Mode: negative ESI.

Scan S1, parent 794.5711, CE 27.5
72.911	15
91.976	66
255.233	60	C16H31O2-
266.766	17
282.712	17
305.248	23	C20H33O2-
331.265	100	C22H35O2-
361.437	19
457.432	17	C31H55NO-•
499.026	17
Likely formula C45H82NO8P ([M-H]-, ion C45H81NO8P-). Likely class: Glycerophospholipids. Estimated probability 0.91. Elutes at 616 s.
Structure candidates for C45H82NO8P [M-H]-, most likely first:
  PE-NMe2(16:0/22:4(7Z,10Z,13Z,16Z)), CCCCCC=CCC=CCC=CCC=CCCCCCC(=O)OC(COC(=O)CCCCCCCCCCCCCCC)COP(=O)(O)OCCN(C)C: 18%
  PE-NMe2(18:1(9Z)/20:3(8Z,11Z,14Z)), CCCCCC=CCC=CCC=CCCCCCCC(=O)OC(COC(=O)CCCCCCCC=CCCCCCCCC)COP(=O)(O)OCCN(C)C: 7%
  PE-NMe2(20:3(8Z,11Z,14Z)/18:1(9Z)), CCCCCC=CCC=CCC=CCCCCCCC(=O)OCC(COP(=O)(O)OCCN(C)C)OC(=O)CCCCCCCC=CCCCCCCCC: 6%
  PE-NMe2(22:4(7Z,10Z,13Z,16Z)/16:0), CCCCCC=CCC=CCC=CCC=CCCCCCC(=O)OCC(COP(=O)(O)OCCN(C)C)OC(=O)CCCCCCCCCCCCCCC: 5%
  other: 64%

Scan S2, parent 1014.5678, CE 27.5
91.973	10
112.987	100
Ion formula probably C53H86NNaO14P-. This ion alone may not settle the call. Estimated probability 0.70. Elutes at 619 s.

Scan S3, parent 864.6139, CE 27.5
60.041	8
74.034	8
88.953	9
91.975	75
261.769	9
303.234	47	C20H31O2-
329.249	100	C22H33O2-
459.775	12
474.339	10
492.346	11	C25H51NO6P-
498.378	11	C28H52NO6-
804.594	15	C47H83NO7P- loss of C2H4O2
Probably PC O-40:6, C48H86NO7P, as [M+HCOO]-. Estimated probability 0.84. Elutes at 620 s.

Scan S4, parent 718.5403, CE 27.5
255.233	100	C16H31O2-
Probably PE 34:0, C39H78NO8P, as [M-H]-. Estimated probability 0.89. Elutes at 626 s.

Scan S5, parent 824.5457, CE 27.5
91.972	5
91.978	6
259.244	11	C19H31-
283.265	50	C18H35O2-
303.233	100	C20H31O2-
538.317	5	C25H49NO9P-
824.548	4	C45H79NO10P- (precursor)
Likely formula C45H80NO10P ([M-H]-, ion C45H79NO10P-). Estimated probability 0.83. Elutes at 626 s.
Structure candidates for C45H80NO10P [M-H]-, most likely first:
  CCCCCC=CCC=CCC=CCC=CCCCC(=O)OC(COC(=O)CCCCCCCCCCCCCCCCC)COP(=O)(O)OCCNCC(=O)O: 9%
  CCCCCC=CCC=CCC=CCC=CCCCC(=O)OC(COC(=O)CCCCCCCCCCCCCCCCC)COP(=O)(O)OCCNC(=O)OC (in silico): 3%
  other: 88%

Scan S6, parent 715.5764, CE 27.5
50.909	4
78.959	37	O3P-
80.084	4
91.977	14
99.955	4
117.031	4	C3H5N2O3-
168.044	86	C4H11NO4P-
245.011	4
267.167	4
487.513	4
715.577	100	C40H80N2O6P- (precursor)
Probably SM 35:1;O2, C40H81N2O6P, as [M-H]-. Estimated probability 0.88. Elutes at 626 s.

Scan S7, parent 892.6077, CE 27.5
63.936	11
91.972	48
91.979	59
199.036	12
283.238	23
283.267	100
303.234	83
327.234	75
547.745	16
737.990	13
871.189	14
Ion formula probably C50H87NO10P-. Some main peaks are unassigned, so the spectrum may be mixed. Elutes at 626 s.

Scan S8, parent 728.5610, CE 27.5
91.972	15
91.978	17
255.233	5	C16H31O2-
279.233	100	C18H31O2-
466.329	9	C23H49NO6P-
Likely formula C41H80NO7P ([M-H]-, ion C41H79NO7P-). Estimated probability 0.97. Elutes at 627 s.

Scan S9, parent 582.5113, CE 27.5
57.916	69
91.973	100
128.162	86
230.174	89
Ion formula probably C35H68NO5-. Some main peaks are unassigned, so the spectrum may be mixed. Elutes at 630 s.

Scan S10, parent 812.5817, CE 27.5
82.030	10	C4H4NO-
91.974	65
155.043	10
255.234	12	C16H31O2-
259.244	14	C19H31-
262.003	10	C12H7O5P-•
281.249	49	C18H33O2-
303.234	100	C20H31O2-
305.249	37	C20H33O2-
466.334	14	C23H49NO6P-
641.612	10
A weak lead: PC O-36:4, C44H82NO7P, [M+HCOO]-. Estimated probability 0.52. Elutes at 633 s.

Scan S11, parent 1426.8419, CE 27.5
101.025	14	C4H5O3-
143.037	9	C6H7O4-
158.047	24	C6H8NO4-
170.799	9
306.084	100	C11H16NO9-
409.017	11
592.568	14
814.577	12
916.674	21
1110.246	13
1119.745	22
1426.842	90	C69H124N3O27- (precursor)
Likely formula C69H125N3O27 ([M-H]-, ion C69H124N3O27-). A better scan would help confirm this. Estimated probability 0.83. Elutes at 633 s.
Structure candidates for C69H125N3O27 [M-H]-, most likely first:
  CCCCCCCCCCCCCC=CC(O)C(COC1OC(CO)C(OC2OC(CO)C(OC3OC(CO)C(O)C(O)C3NC(C)=O)C(OC3(C(=O)O)CC(O)C(NC(=O)CO)C(C(O)C(O)CO)O3)C2O)C(O)C1O)NC(=O)CCCCCCCCCCCCCCCCCCC: 21%
  other: 79%

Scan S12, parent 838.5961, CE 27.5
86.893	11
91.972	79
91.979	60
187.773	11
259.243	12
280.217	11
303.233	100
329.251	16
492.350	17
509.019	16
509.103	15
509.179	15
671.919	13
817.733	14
Probably PC O-38:5, C46H84NO7P, as [M+HCOO]-. Some main peaks are unassigned, so the spectrum may be mixed. Elutes at 634 s.

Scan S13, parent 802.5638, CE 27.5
66.904	4
91.974	39
118.883	5
255.233	38	C16H31O2-
279.233	100	C18H31O2-
583.367	5
Likely formula C42H80NO8P ([M+HCOO]-, ion C43H81NO10P-). Estimated probability 0.79. Elutes at 637 s.

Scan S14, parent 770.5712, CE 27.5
91.975	10
281.249	100	C18H33O2-
Likely formula C43H82NO8P ([M-H]-, ion C43H81NO8P-). Estimated probability 0.72. Elutes at 637 s.

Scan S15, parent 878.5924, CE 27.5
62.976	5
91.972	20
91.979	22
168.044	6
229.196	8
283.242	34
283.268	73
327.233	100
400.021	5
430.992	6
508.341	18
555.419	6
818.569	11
A weak lead: PC 40:6, C48H84NO8P, [M+HCOO]-. Elutes at 646 s.

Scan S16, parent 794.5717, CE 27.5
91.974	5
168.044	6	C4H11NO4P-
224.070	5	C7H15NO5P-
259.243	9	C19H31-
283.264	56	C18H35O2-
303.233	100	C20H31O2-
508.341	5	C25H51NO7P-
Likely formula C45H82NO8P ([M-H]-, ion C45H81NO8P-). Estimated probability 0.98. Elutes at 646 s.
Structure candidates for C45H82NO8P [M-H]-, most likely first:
  PE-NMe2(18:0/20:4(5Z,8Z,11Z,14Z)), CCCCCC=CCC=CCC=CCC=CCCCC(=O)OC(COC(=O)CCCCCCCCCCCCCCCCC)COP(=O)(O)OCCN(C)C: 30%
  PE-NMe2(20:4(8Z,11Z,14Z,17Z)/18:0), CCC=CCC=CCC=CCC=CCCCCCCC(=O)OCC(COP(=O)(O)OCCN(C)C)OC(=O)CCCCCCCCCCCCCCCCC: 10%
  other: 60%

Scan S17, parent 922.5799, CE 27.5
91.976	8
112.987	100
Ion formula probably C50H85NO12P-. A better scan would help confirm this. Elutes at 646 s.

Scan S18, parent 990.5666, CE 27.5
91.971	14
91.977	57
112.987	100	C2H2NaO4-
370.332	7	C22H44NO3-
780.308	8
877.741	8
932.318	7
Ion formula probably C51H86NNaO14P-. This ion alone may not settle the call. Estimated probability 0.76. Elutes at 647 s.

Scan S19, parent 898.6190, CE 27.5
89.025	100	C3H5O3-
91.973	10
112.987	17
283.265	5	C18H35O2-
303.232	19	C20H31O2-
Ion formula probably C49H89NO11P-. This ion alone may not settle the call. Estimated probability 0.80. Elutes at 651 s.

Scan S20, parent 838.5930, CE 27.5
91.976	87
149.967	22
178.064	24	C6H13NO3P-
255.233	100	C16H31O2-
281.951	25
303.233	48	C20H31O2-
329.249	79	C22H33O2-
Probably PC O-38:5, C46H84NO7P, as [M+HCOO]-. Estimated probability 0.81. Elutes at 657 s.

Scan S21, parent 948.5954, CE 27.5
65.892	10
91.974	56
98.085	12
112.987	100	C4HO4-
879.182	17
Ion formula probably C50H88NNaO12P-. This ion alone may not settle the call. Estimated probability 0.76. Elutes at 660 s.

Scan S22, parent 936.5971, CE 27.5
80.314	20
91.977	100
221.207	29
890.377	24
Ion formula probably C49H88NNaO12P-. This ion alone may not settle the call. Estimated probability 0.75. Elutes at 663 s.

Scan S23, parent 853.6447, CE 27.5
78.959	13	O3P-
91.972	4
91.978	7
168.044	47	C4H11NO4P-
283.266	5	C18H35O2-
793.624	100	C46H86N2O6P- loss of C2H4O2
Probably SM 42:4;O2, C47H89N2O6P, as [M+HCOO]-. Estimated probability 0.87. Elutes at 666 s.

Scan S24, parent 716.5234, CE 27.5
91.974	11
255.233	46	C16H31O2-
281.249	100	C18H33O2-
Likely formula C39H76NO8P ([M-H]-, ion C39H75NO8P-). Estimated probability 0.97. Elutes at 666 s.

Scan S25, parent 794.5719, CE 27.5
91.976	14
168.044	8	C4H11NO4P-
224.070	5	C7H15NO5P-
259.244	9	C19H31-
283.264	52	C18H35O2-
303.233	100	C20H31O2-
508.339	6	C25H51NO7P-
Likely formula C45H82NO8P ([M-H]-, ion C45H81NO8P-). Likely class: Glycerophospholipids. Estimated probability 0.98. Elutes at 669 s.
Structure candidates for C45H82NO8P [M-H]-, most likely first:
  PE-NMe2(18:0/20:4(5Z,8Z,11Z,14Z)), CCCCCC=CCC=CCC=CCC=CCCCC(=O)OC(COC(=O)CCCCCCCCCCCCCCCCC)COP(=O)(O)OCCN(C)C: 30%
  PE-NMe2(20:4(8Z,11Z,14Z,17Z)/18:0), CCC=CCC=CCC=CCC=CCCCCCCC(=O)OCC(COP(=O)(O)OCCN(C)C)OC(=O)CCCCCCCCCCCCCCCCC: 10%
  other: 60%

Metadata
Source: Mus musculus
Mass spectrometer: Thermo Q Exactive Orbitrap
This injection: material: blood plasma; treatment: vehicle; medium: control diet; chromatography: Reversed phase; Thermo Acclaim C30 (150 x 2.1mm,3um); diet: ctrl; sample source: Plasma
Data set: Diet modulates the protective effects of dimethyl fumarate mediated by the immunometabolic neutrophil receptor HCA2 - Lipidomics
